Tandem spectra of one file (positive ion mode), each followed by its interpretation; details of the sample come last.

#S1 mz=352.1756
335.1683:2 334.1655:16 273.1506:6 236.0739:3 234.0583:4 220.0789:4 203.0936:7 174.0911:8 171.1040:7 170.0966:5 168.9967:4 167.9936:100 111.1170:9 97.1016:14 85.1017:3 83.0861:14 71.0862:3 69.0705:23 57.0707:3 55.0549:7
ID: Tentatively 1-(1,3-benzothiazol-2-ylsulfanyl)dodecan-2-ol, CCCCCCCCCCC(O)CSc1nc2ccccc2s1 or a related isomer (C19H29NOS2, [M+H]+). Class: Benzothiazoles. tR 41.9 min.
Ranked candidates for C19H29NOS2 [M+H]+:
  1-(1,3-benzothiazol-2-ylsulfanyl)dodecan-2-ol, CCCCCCCCCCC(O)CSc1nc2ccccc2s1: 0.28
  not listed: 0.72
Peak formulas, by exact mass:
  334.1655: C19H28NS2+ (H2O lost)
  203.0936: C10H19S2+ (C9H11NO lost)
  174.0911: C11H12NO+ (C8H18S2 lost)
  170.0966: C12H12N+ (C7H18OS2 lost)
  167.9936: C7H6NS2+ (C12H24O lost)
  111.1170: C8H15+
  97.1016: C7H13+
  83.0861: C6H11+
  69.0705: C5H9+
  55.0549: C4H7+

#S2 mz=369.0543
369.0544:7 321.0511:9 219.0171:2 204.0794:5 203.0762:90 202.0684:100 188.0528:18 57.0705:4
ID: C19H17N2S3+; most likely C19H16N2S3 as [M+H]+. No structure assigned. Class: Benzothiazoles. tR 41.9 min.
Peak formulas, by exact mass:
  369.0544: C19H17N2S3+ (precursor)
  321.0511: C18H13N2S2+ (CH4S lost)
  203.0762: C12H13NS+•
  202.0684: C12H12NS+ (C7H5NS2 lost)
  188.0528: C11H10NS+ (C8H7NS2 lost)

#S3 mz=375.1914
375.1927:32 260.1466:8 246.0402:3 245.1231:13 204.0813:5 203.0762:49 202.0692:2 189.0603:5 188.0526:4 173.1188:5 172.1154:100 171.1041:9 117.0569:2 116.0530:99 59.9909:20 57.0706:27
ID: Fragments with one fitting formula: 57.0706 C4H9+. Tentative formulas, best first: C21H31N2S2+, score 0.14. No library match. tR 42.0 min.

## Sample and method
Source given for the study: environmental samples
Run details: method: carbonyl derivatization
Data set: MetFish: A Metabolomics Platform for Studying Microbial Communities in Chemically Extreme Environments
